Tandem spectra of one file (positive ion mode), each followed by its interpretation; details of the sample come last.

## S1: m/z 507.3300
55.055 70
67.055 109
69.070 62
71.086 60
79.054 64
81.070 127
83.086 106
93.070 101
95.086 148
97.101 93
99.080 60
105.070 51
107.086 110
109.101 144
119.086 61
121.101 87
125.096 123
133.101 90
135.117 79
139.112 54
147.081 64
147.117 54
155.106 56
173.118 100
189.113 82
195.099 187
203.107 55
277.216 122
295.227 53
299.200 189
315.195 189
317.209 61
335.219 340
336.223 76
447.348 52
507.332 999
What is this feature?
Fragments with one fitting formula: 173.118 C9H17O3+, 147.117 C11H15+, 135.117 C10H15+, 133.101 C10H13+, 121.101 C9H13+, 119.086 C9H11+, 109.101 C8H13+, 107.086 C8H11+, 105.070 C8H9+, 97.101 C7H13+, 95.086 C7H11+, 93.070 C7H9+, 83.086 C6H11+, 81.070 C6H9+, 79.054 C6H7+, 71.086 C5H11+, 69.070 C5H9+, 67.055 C5H7+, 55.055 C4H7+. Elutes at 298 s.

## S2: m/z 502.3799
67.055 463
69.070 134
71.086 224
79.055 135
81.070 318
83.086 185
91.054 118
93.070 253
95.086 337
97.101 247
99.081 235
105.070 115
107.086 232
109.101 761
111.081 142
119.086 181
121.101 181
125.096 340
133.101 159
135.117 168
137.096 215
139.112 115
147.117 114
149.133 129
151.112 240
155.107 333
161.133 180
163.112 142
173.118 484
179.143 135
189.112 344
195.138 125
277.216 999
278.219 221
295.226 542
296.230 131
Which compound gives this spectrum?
Fragments with one fitting formula: 161.133 C12H17+, 149.133 C11H17+, 147.117 C11H15+, 135.117 C10H15+, 133.101 C10H13+, 121.101 C9H13+, 119.086 C9H11+, 109.101 C8H13+, 107.086 C8H11+, 105.070 C8H9+, 97.101 C7H13+, 95.086 C7H11+, 93.070 C7H9+, 91.054 C7H7+, 83.086 C6H11+, 81.070 C6H9+, 79.055 C6H7+, 71.086 C5H11+, 69.070 C5H9+, 67.055 C5H7+. Elutes at 299 s.

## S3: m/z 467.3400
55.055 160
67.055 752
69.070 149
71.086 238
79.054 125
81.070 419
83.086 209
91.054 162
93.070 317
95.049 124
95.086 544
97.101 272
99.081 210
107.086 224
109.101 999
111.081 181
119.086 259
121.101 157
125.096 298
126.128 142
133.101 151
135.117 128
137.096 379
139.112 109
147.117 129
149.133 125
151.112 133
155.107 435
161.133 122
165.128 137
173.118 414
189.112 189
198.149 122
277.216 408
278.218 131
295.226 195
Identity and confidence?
Tentative composition C27H47O6+. Estimated probability 0.60. Elutes at 300 s.
Peak formulas, by exact mass: 55.055 C4H7+ | 67.055 C5H7+ | 69.070 C5H9+ | 71.086 C5H11+ | 79.054 C6H7+ | 81.070 C6H9+ | 83.086 C6H11+ | 91.054 C7H7+ | 93.070 C7H9+ | 95.049 C6H7O+ | 95.086 C7H11+ | 97.101 C7H13+ | 99.081 C6H11O+ | 107.086 C8H11+ | 109.101 C8H13+ | 111.081 C7H11O+ | 119.086 C9H11+ | 121.101 C9H13+ | 125.096 C8H13O+ | 133.101 C10H13+ | 135.117 C10H15+ | 137.096 C9H13O+ | 139.112 C9H15O+ | 147.117 C11H15+ | 149.133 C11H17+ | 151.112 C10H15O+ | 155.107 C9H15O2+ | 161.133 C12H17+ | 165.128 C11H17O+ | 173.118 C9H17O3+ | 189.112 C9H17O4+ | 277.216 C18H29O2+ | 295.226 C18H31O3+

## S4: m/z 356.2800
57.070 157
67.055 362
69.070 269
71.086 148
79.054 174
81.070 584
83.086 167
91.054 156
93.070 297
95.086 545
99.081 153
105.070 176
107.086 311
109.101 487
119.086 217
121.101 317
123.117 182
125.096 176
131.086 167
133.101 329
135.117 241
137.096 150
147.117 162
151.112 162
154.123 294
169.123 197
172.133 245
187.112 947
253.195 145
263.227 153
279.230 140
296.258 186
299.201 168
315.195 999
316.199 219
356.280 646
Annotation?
Tentative composition C20H38NO4+. Estimated probability 0.53. Elutes at 301 s.
Peak formulas, by exact mass: 57.070 C4H9+ | 67.055 C5H7+ | 69.070 C5H9+ | 71.086 C5H11+ | 79.054 C6H7+ | 81.070 C6H9+ | 83.086 C6H11+ | 91.054 C7H7+ | 93.070 C7H9+ | 95.086 C7H11+ | 99.081 C6H11O+ | 105.070 C8H9+ | 107.086 C8H11+ | 109.101 C8H13+ | 119.086 C9H11+ | 121.101 C9H13+ | 123.117 C9H15+ | 125.096 C8H13O+ | 131.086 C10H11+ | 133.101 C10H13+ | 135.117 C10H15+ | 137.096 C9H13O+ | 147.117 C11H15+ | 151.112 C10H15O+ | 154.123 C9H16NO+ | 169.123 C10H17O2+ | 172.133 C9H18NO2+ | 187.112 C13H15O+ | 253.195 C19H25+ | 279.230 C18H31O2+ | 296.258 C18H34NO2+ | 356.280 C20H38NO4+ precursor

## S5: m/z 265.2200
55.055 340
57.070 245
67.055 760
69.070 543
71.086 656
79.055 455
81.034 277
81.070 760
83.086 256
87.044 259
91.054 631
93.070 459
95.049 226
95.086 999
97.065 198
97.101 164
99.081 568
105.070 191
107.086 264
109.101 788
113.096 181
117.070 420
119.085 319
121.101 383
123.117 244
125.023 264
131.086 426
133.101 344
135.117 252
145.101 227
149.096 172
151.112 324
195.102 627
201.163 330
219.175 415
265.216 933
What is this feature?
Fragments with one fitting formula: 57.070 C4H9+, 55.055 C4H7+. Elutes at 301 s.

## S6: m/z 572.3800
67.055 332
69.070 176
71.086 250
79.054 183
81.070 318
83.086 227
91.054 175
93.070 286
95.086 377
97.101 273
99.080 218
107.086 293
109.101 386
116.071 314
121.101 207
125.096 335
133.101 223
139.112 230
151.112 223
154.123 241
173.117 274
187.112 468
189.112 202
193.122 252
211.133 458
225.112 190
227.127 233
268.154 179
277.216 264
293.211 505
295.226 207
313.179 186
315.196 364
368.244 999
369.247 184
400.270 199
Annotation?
Tentative composition C30H54NO9+. This spectrum alone may not be enough to confirm it. Estimated probability 0.54. Elutes at 305 s.
Peak formulas, by exact mass: 67.055 C5H7+ | 69.070 C5H9+ | 71.086 C5H11+ | 79.054 C6H7+ | 81.070 C6H9+ | 83.086 C6H11+ | 91.054 C7H7+ | 93.070 C7H9+ | 95.086 C7H11+ | 97.101 C7H13+ | 99.080 C6H11O+ | 107.086 C8H11+ | 109.101 C8H13+ | 121.101 C9H13+ | 125.096 C8H13O+ | 133.101 C10H13+ | 139.112 C9H15O+ | 151.112 C10H15O+ | 154.123 C9H16NO+ | 173.117 C9H17O3+ | 187.112 C13H15O+ | 189.112 C9H17O4+ | 193.122 C12H17O2+ | 211.133 C12H19O3+ | 225.112 C12H17O4+ | 227.127 C12H19O4+ | 268.154 C14H22NO4+ | 277.216 C18H29O2+ | 293.211 C18H29O3+ | 295.226 C18H31O3+ | 313.179 C20H25O3+ | 368.244 C20H34NO5+ | 400.270 C21H38NO6+

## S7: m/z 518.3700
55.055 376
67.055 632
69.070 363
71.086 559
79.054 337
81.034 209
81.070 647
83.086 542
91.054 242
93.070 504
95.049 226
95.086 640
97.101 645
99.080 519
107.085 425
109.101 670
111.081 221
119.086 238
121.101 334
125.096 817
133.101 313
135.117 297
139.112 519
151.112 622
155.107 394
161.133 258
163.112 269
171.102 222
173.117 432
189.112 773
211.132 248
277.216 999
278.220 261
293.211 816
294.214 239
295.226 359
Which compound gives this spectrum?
Fragments with one fitting formula: 161.133 C12H17+, 135.117 C10H15+, 133.101 C10H13+, 121.101 C9H13+, 119.086 C9H11+, 109.101 C8H13+, 107.085 C8H11+, 97.101 C7H13+, 95.086 C7H11+, 93.070 C7H9+, 91.054 C7H7+, 83.086 C6H11+, 81.070 C6H9+, 79.054 C6H7+, 71.086 C5H11+, 69.070 C5H9+, 67.055 C5H7+, 55.055 C4H7+. Often a marker: 91.054 (benzyl or tropylium); isomers are possible. Formula candidates: C27H52NO8+ 0.28. Elutes at 306 s.

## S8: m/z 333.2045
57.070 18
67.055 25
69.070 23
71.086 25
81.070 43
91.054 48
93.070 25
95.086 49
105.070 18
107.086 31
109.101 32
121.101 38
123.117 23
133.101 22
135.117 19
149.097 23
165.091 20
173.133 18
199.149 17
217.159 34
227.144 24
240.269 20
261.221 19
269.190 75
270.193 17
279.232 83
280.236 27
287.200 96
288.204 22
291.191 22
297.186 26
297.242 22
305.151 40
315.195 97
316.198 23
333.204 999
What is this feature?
Tentative composition C20H29O4+. Estimated probability 0.85. Elutes at 311 s.
Peak formulas, by exact mass: 57.070 C4H9+ | 67.055 C5H7+ | 69.070 C5H9+ | 71.086 C5H11+ | 81.070 C6H9+ | 91.054 C7H7+ | 93.070 C7H9+ | 95.086 C7H11+ | 105.070 C8H9+ | 107.086 C8H11+ | 109.101 C8H13+ | 121.101 C9H13+ | 123.117 C9H15+ | 133.101 C10H13+ | 135.117 C10H15+ | 149.097 C10H13O+ | 165.091 C10H13O2+ | 173.133 C13H17+ | 199.149 C15H19+ | 217.159 C15H21O+ | 227.144 C16H19O+ | 261.221 C18H29O+ | 269.190 C19H25O+ | 287.200 C19H27O2+ | 297.186 C20H25O2+ | 315.195 C20H27O3+ | 333.204 C20H29O4+ precursor

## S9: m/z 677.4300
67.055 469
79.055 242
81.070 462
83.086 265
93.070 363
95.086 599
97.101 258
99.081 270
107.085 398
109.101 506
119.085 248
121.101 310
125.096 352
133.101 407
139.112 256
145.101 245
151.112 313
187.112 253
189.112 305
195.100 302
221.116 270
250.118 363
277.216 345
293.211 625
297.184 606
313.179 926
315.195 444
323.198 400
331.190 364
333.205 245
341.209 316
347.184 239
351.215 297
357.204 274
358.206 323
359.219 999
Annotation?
Fragments with one fitting formula: 145.101 C11H13+, 133.101 C10H13+, 121.101 C9H13+, 119.085 C9H11+, 109.101 C8H13+, 107.085 C8H11+, 97.101 C7H13+, 95.086 C7H11+, 93.070 C7H9+, 83.086 C6H11+, 81.070 C6H9+, 79.055 C6H7+, 67.055 C5H7+. Elutes at 312 s.

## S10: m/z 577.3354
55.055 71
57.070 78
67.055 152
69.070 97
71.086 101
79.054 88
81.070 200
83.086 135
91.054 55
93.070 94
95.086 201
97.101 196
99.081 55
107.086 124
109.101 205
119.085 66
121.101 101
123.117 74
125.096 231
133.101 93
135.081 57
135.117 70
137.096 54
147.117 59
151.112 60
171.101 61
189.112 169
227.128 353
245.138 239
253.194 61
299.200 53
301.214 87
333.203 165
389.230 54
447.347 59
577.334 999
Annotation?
Fragments with one fitting formula: 147.117 C11H15+, 135.117 C10H15+, 133.101 C10H13+, 123.117 C9H15+, 121.101 C9H13+, 119.085 C9H11+, 109.101 C8H13+, 107.086 C8H11+, 97.101 C7H13+, 95.086 C7H11+, 93.070 C7H9+, 91.054 C7H7+, 83.086 C6H11+, 81.070 C6H9+, 79.054 C6H7+, 71.086 C5H11+, 69.070 C5H9+, 67.055 C5H7+, 57.070 C4H9+, 55.055 C4H7+. Often a marker: 91.054 (benzyl or tropylium); isomers are possible. Formula candidates: C30H50NaO9+ 0.11. Elutes at 314 s.

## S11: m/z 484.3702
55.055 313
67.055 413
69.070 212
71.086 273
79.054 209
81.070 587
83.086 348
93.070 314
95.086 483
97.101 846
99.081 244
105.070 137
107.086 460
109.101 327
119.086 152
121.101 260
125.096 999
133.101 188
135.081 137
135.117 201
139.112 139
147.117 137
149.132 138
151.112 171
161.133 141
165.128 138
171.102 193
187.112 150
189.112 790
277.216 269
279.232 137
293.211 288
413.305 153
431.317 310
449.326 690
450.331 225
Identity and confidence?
Fragments with one fitting formula: 161.133 C12H17+, 149.132 C11H17+, 147.117 C11H15+, 135.117 C10H15+, 133.101 C10H13+, 121.101 C9H13+, 119.086 C9H11+, 109.101 C8H13+, 107.086 C8H11+, 105.070 C8H9+, 97.101 C7H13+, 95.086 C7H11+, 93.070 C7H9+, 83.086 C6H11+, 81.070 C6H9+, 79.054 C6H7+, 71.086 C5H11+, 69.070 C5H9+, 67.055 C5H7+, 55.055 C4H7+. Elutes at 318 s.

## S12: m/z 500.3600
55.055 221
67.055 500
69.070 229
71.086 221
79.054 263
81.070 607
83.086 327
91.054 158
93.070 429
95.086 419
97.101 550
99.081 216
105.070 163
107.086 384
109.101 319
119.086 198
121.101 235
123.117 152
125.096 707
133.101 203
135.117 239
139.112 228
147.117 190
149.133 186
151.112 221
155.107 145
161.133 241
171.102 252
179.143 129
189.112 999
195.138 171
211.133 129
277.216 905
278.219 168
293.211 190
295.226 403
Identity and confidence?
Likely formula C27H46O7 ([M+NH4]+, ion C27H50NO7+). Estimated probability 0.76. Elutes at 319 s.
Peak formulas, by exact mass: 55.055 C4H7+ | 67.055 C5H7+ | 69.070 C5H9+ | 71.086 C5H11+ | 79.054 C6H7+ | 81.070 C6H9+ | 83.086 C6H11+ | 91.054 C7H7+ | 93.070 C7H9+ | 95.086 C7H11+ | 97.101 C7H13+ | 99.081 C6H11O+ | 105.070 C8H9+ | 107.086 C8H11+ | 109.101 C8H13+ | 119.086 C9H11+ | 121.101 C9H13+ | 123.117 C9H15+ | 125.096 C8H13O+ | 133.101 C10H13+ | 135.117 C10H15+ | 139.112 C9H15O+ | 147.117 C11H15+ | 149.133 C11H17+ | 151.112 C10H15O+ | 155.107 C9H15O2+ | 161.133 C12H17+ | 171.102 C9H15O3+ | 179.143 C12H19O+ | 189.112 C9H17O4+ | 195.138 C12H19O2+ | 211.133 C12H19O3+ | 277.216 C18H29O2+ | 293.211 C18H29O3+ | 295.226 C18H31O3+

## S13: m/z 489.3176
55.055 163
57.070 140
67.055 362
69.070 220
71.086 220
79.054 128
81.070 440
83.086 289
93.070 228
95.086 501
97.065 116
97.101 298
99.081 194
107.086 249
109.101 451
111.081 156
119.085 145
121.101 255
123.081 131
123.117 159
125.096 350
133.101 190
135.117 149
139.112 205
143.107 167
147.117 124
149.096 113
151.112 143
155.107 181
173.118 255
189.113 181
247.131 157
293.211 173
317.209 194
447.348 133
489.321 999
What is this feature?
Fragments with one fitting formula: 173.118 C9H17O3+, 147.117 C11H15+, 135.117 C10H15+, 133.101 C10H13+, 123.117 C9H15+, 121.101 C9H13+, 119.085 C9H11+, 109.101 C8H13+, 107.086 C8H11+, 97.101 C7H13+, 95.086 C7H11+, 93.070 C7H9+, 83.086 C6H11+, 81.070 C6H9+, 79.054 C6H7+, 71.086 C5H11+, 69.070 C5H9+, 67.055 C5H7+, 57.070 C4H9+, 55.055 C4H7+. Formula candidates: C24H45N2O8+ 0.12. Elutes at 319 s.

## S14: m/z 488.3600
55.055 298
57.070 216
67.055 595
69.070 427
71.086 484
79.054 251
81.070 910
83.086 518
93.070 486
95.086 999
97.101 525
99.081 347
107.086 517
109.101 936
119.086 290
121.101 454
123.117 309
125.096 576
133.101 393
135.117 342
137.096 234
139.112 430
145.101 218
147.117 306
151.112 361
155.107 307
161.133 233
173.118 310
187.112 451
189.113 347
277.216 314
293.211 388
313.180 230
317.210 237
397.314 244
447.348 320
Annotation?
Fragments with one fitting formula: 173.118 C9H17O3+, 161.133 C12H17+, 147.117 C11H15+, 145.101 C11H13+, 135.117 C10H15+, 133.101 C10H13+, 123.117 C9H15+, 121.101 C9H13+, 119.086 C9H11+, 109.101 C8H13+, 107.086 C8H11+, 97.101 C7H13+, 95.086 C7H11+, 93.070 C7H9+, 83.086 C6H11+, 81.070 C6H9+, 79.054 C6H7+, 71.086 C5H11+, 69.070 C5H9+, 67.055 C5H7+, 57.070 C4H9+, 55.055 C4H7+. Formula candidates: C26H50NO7+ 0.13. Elutes at 321 s.

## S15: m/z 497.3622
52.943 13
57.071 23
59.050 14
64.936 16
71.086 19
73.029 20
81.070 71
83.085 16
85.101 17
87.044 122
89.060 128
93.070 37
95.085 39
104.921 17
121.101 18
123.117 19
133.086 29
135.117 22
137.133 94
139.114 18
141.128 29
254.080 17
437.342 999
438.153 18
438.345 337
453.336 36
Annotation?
Tentative composition C30H50NaO4+. Estimated probability 0.54. Elutes at 351 s.
Peak formulas, by exact mass: 81.070 C6H9+ | 87.044 C4H7O2+ | 137.133 C10H17+

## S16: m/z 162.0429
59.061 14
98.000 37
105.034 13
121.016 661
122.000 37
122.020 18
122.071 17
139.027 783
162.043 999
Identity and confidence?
Probably not a sample metabolite as such: calcium adduct ion, CaC2H10N4O2+. Estimated probability 0.67. Elutes at 353 s.

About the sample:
Acquired on: Q Exactive
Study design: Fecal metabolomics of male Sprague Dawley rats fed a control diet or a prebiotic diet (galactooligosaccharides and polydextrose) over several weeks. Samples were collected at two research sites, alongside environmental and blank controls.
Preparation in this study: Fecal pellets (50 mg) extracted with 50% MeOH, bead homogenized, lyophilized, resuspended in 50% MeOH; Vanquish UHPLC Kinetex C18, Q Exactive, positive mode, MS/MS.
This injection: material: bedding; run type: medium control
Project: ONR RatStudy
Keywords: Sleep Deprivation
